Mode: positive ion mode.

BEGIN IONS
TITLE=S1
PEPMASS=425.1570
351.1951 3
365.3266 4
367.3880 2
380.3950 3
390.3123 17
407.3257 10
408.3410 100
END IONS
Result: Tentative composition C22H26NaO7+. This ion alone may not settle the call. Much of the strong signal is not assigned to this ion. Retention time: 393 s.

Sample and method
Source: Homo sapiens
Mass spectrometer: LTQ Orbitrap Velos
Method: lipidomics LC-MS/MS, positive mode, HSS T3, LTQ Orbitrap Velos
Material: primary lung fibroblasts
Time: 24 h
Treatment: icMERS-CoV infection
Study: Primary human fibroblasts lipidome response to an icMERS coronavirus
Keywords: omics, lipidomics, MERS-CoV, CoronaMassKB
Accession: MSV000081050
